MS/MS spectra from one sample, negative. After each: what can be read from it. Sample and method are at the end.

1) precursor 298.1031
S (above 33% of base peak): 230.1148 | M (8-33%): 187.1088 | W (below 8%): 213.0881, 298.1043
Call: Candidate ion formulas, none certain: C12H16N3O6- 0.34. Collision energy 15.

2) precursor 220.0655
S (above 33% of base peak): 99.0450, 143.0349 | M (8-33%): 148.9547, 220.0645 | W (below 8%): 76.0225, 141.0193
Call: Ion C8H14NO4S-, likely [M-H]- of C8H15NO4S; structure open. Confidence 0.78. Collision energy 15.

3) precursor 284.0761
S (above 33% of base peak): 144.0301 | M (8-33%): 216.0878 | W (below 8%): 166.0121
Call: Candidate ion formulas, none certain: C12H14NO7- 0.32. Collision energy 25.

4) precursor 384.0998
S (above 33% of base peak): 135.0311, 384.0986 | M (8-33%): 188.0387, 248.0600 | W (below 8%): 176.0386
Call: [M-H]- of C14H19N5O6S; best candidate, uncertain: NC(CCSCC1OC(n2cnc3c(O)ncnc32)C(O)C1O)C(=O)O. Confidence 0.55. Collision energy 20.
Possible structures for C14H19N5O6S [M-H]- (probability): NC(CCSCC1OC(n2cnc3c(O)ncnc32)C(O)C1O)C(=O)O, p=55% | something else, p=45%

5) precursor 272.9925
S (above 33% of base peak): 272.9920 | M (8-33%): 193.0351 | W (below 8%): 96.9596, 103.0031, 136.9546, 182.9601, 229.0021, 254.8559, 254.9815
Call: Precursor loses H2O to 254.9815, CO2 to 229.0021, SO3 to 193.0351, C6H8O6 to 96.9596. Ion C6H9O10S-, likely [M-H]- of C6H10O10S; structure open. Confidence 0.78. Collision energy 10.
Possible structures for C6H10O10S [M-H]- (probability): glucuronic acid 3-sulfate, O=CC(O)C(OS(=O)(=O)O)C(O)C(O)C(=O)O, p=22% | 2,3,4-trihydroxy-6-oxo-5-(sulfooxy)hexanoic acid, O=CC(OS(=O)(=O)O)C(O)C(O)C(O)C(=O)O, p=9% | iduronic acid 2-sulfate, O=CC(O)C(O)C(O)C(OS(=O)(=O)O)C(=O)O, p=7% | something else, p=62%

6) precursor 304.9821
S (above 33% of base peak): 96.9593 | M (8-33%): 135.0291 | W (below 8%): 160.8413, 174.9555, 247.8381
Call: Reads as inorganic or metal-containing ion. Confidence 0.80. Collision energy 25.

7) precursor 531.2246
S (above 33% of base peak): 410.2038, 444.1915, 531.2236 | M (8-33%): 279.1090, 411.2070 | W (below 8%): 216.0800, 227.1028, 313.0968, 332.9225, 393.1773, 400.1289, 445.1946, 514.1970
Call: Not annotated. Collision energy 20.

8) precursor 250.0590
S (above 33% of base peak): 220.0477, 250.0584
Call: Precursor loses CH2O to 220.0477. Candidate ion formulas, none certain: C9H16NO3S2- 0.68. Top candidate: [M-H]- of C9H17NO3S2. Collision energy 15.

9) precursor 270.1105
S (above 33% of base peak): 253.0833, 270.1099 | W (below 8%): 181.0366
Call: Precursor loses NH3 to 253.0833. Candidate ion formulas, none certain: C11H16N3O5- 0.84; C9H21NO6P- 0.12. Top candidate: [M-H]- of C11H17N3O5. Collision energy 15.

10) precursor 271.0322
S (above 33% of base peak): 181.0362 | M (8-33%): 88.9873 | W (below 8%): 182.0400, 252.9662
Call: Candidate ion formulas, none certain: C7H11O11- 0.54. Top candidate: [M-H]- of C7H12O11. Collision energy 20.

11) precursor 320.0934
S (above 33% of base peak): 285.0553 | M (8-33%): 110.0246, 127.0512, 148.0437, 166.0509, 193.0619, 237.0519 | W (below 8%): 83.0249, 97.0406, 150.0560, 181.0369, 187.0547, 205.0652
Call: Precursor loses H2O + NH3 to 285.0553. By mass alone: 110.0246 C5H4NO2-, 97.0406 C4H5N2O-. Candidate ion formulas, none certain: C11H18N3O6S- 0.52. Top candidate: [M-H]- of C11H19N3O6S. Collision energy 30.

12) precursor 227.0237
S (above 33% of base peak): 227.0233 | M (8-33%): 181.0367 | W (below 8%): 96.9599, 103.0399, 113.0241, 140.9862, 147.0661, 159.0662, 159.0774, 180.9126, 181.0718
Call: By mass alone: 113.0241 C5H5O3-, 103.0399 C4H7O3-. Candidate ion formulas, none certain: C6H11O7S- 0.31. Collision energy 10.

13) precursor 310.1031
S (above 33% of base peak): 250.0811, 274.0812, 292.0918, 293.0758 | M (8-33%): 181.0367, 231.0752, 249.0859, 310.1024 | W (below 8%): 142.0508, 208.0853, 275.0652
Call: Precursor loses NH3 to 293.0758, H2O to 292.0918, 2 H2O to 274.0812, C2H4O2 to 250.0811. Collision energy 25.

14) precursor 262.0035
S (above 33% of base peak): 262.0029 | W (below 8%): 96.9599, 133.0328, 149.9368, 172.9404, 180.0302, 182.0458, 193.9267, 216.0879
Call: Precursor loses SO3 to 182.0458. Tentative composition C8H8NO7S-. A better scan would help confirm this. Confidence 0.77. Collision energy 10.

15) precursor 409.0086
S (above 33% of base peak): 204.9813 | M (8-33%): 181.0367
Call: Candidate ion formulas, none certain: C13H13O13S- 0.09. Collision energy 25.

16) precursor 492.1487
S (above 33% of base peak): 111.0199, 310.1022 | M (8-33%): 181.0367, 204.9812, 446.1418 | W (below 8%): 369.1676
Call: Precursor loses CH2O2 to 446.1418. Candidate ion formulas, none certain: C19H30N3O8S2- 0.16. Collision energy 15.

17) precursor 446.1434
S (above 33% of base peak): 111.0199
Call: Candidate ion formulas, none certain: C18H28N3O6S2- 0.12. Collision energy 20.

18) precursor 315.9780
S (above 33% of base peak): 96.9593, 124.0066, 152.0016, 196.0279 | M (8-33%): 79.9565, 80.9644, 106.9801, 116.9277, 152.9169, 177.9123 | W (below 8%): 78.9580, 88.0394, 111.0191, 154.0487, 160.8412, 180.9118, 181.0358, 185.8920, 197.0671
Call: By mass alone: 111.0191 C4H3N2O2-, 88.0394 C3H6NO2-. Collision energy 50.

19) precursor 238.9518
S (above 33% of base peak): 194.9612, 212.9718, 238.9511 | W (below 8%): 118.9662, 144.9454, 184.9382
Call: Reads as inorganic or metal-containing ion. Confidence 0.80. Collision energy 15.

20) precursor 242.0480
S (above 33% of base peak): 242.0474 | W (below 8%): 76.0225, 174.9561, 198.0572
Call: Precursor loses CO2 to 198.0572. Tentative composition C8H13NNaO4S-. This ion alone may not settle the call. Confidence 0.72. Collision energy 10.

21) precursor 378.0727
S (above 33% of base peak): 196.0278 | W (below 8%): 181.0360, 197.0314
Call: No confident match or formula. Collision energy 30.

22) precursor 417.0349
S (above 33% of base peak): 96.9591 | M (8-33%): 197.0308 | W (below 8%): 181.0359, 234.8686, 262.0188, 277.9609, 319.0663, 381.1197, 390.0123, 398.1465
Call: Candidate ion formulas, none certain: C17H13N4O5S2- 0.17. Collision energy 20.

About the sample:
Study organism: Homo sapiens
Project: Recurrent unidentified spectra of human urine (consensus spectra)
